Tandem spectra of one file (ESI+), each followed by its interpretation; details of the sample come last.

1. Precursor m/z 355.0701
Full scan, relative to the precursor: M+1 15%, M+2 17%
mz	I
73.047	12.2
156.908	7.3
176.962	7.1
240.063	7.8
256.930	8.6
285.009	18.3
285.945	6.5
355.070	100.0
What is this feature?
Likely siloxane background ion. A better scan would help confirm this. (p = 0.93). Elutes at 1513 s. Energy setting: 21.

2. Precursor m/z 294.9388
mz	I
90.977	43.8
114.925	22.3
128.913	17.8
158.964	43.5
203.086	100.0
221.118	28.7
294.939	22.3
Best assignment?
Reads as salt cluster ion (C4O4F6Na3+). (p = 0.96). Elutes at 1514 s. Energy setting: 21.

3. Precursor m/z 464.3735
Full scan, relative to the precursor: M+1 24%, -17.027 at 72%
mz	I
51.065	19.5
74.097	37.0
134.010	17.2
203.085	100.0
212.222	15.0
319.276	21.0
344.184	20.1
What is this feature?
Tentative composition C28H50NO4+. Elutes at 1514 s. Energy setting: 21.

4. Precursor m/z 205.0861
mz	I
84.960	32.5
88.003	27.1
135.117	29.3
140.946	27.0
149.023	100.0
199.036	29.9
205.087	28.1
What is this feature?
Ion formula C12H13O3+; adduct and structure open. A better scan would help confirm this. Elutes at 1514 s. Energy setting: 21.

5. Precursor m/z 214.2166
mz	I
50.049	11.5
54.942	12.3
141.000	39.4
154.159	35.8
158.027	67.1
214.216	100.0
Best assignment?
Tentative composition C13H28NO+. Elutes at 1515 s. Energy setting: 21.

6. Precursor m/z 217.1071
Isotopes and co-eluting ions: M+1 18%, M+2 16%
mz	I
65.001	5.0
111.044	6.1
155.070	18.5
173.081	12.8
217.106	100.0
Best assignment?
Tentative composition C10H17O5+. A better scan would help confirm this. (p = 0.82). Elutes at 1515 s. Energy setting: 21.
Annotated peaks: 217.106: precursor; 173.081: C8H13O4+ loss of C2H4O; 155.070: C8H11O3+ loss of C2H6O2; 111.044: C6H7O2+
Ranked candidates for C10H16O5 [M+H]+: Lactone G (AA-DEG), O=C1CCCCC(=O)OCCOCCO1, p=10%; other, p=90%

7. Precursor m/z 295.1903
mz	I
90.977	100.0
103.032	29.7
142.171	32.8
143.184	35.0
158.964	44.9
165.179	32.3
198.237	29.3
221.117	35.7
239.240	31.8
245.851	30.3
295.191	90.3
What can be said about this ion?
Ion formula C17H27O4+; adduct and structure open. This ion alone may not settle the call. Much of the strong signal is not assigned to this ion. The spectrum may be mixed. Elutes at 1515 s. Energy setting: 21.

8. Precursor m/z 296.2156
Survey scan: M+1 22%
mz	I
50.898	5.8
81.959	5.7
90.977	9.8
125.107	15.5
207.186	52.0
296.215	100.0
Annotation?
Formula candidates: C16H30N3S+, score 0.46. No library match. Elutes at 1516 s. Energy setting: 21.

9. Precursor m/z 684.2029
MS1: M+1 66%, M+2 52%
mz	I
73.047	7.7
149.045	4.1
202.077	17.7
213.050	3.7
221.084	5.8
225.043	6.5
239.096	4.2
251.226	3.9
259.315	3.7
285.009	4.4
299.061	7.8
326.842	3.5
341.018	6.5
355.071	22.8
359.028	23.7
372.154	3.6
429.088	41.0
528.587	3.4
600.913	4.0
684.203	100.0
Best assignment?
Likely siloxane background ion. (p = 0.95). Elutes at 1517 s. Energy setting: 21.

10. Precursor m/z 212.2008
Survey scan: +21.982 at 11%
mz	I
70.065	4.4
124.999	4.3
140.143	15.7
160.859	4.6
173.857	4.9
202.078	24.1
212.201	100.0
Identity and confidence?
Tentative composition C13H26NO+. Elutes at 1517 s. Energy setting: 21.

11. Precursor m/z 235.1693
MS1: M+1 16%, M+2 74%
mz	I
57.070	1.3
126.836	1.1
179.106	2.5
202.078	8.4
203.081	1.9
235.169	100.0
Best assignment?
Tentative composition C15H23O2+. Elutes at 1518 s. Energy setting: 21.

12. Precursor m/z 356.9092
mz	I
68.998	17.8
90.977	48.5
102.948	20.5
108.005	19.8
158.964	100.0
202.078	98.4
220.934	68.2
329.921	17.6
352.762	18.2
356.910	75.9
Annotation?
Likely inorganic or metal-containing ion. (p = 0.80). Elutes at 1518 s. Energy setting: 21.

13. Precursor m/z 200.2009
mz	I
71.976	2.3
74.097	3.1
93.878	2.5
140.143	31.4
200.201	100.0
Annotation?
Ion C12H26NO+, likely [M+H]+ of C12H25NO; structure open. (p = 0.89). Elutes at 1518 s. Energy setting: 21.
Annotated peaks: 200.201: precursor; 140.143: C9H18N+ loss of C3H8O; 74.097: C4H12N+

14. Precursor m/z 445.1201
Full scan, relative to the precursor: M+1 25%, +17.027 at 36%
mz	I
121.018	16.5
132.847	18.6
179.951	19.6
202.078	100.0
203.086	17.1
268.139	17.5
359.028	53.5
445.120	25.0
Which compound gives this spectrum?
Likely siloxane background ion. A better scan would help confirm this. (p = 0.93). Elutes at 1519 s. Energy setting: 21.

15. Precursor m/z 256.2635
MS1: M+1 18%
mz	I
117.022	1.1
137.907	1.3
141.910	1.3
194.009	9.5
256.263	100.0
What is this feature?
Tentative composition C16H34NO+. Elutes at 1519 s. Energy setting: 21.

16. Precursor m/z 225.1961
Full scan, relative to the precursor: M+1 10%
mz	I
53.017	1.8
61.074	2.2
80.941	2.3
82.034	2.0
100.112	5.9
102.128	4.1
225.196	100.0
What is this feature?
Tentatively Dicyclohexylurea, O=C(NC1CCCCC1)NC1CCCCC1 (C13H24N2O, [M+H]+). (p = 0.52). Elutes at 1519 s. Energy setting: 21.
Annotated peaks: 225.196: precursor; 102.128: C6H16N+; 100.112: C6H14N+
Ranked candidates for C13H24N2O [M+H]+: Dicyclohexylurea, O=C(NC1CCCCC1)NC1CCCCC1, p=52%; other, p=48%

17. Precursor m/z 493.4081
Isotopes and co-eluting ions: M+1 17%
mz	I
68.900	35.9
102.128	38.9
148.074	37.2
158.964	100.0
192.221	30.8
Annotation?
Tentative composition C30H54NO4+. What was isolated is the M+1 isotope of that ion. Elutes at 1519 s. Energy setting: 21.

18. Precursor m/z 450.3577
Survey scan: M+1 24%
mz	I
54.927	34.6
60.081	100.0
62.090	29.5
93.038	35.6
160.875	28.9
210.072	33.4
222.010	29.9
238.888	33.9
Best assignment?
Tentative composition C27H48NO4+. Much of the strong signal is not assigned to this ion. Elutes at 1520 s. Energy setting: 21.

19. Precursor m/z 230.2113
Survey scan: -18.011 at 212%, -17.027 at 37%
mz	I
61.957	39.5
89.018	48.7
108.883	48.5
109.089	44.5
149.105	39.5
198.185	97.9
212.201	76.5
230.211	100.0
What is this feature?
Tentative composition C13H28NO2+. (p = 0.74). Elutes at 1520 s. Energy setting: 21.
Annotated peaks: 230.211: precursor; 212.201: C13H26NO+ loss of H2O; 198.185: C12H24NO+ loss of CH4O

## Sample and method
Sample origin: Homo sapiens; human cytomegalovirus
Instrument: Thermo Orbitrap Exploris 240
Study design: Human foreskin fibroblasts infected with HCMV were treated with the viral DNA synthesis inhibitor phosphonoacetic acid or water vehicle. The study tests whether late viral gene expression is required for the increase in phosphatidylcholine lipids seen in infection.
This injection: strain: primary human foreskin fibroblasts (HFF); method: positive mode, reversed phase C18; time: 72 hours post infection; treatment: HCMV infection with vehicle (water); material: cultured primary fibroblast cells
Data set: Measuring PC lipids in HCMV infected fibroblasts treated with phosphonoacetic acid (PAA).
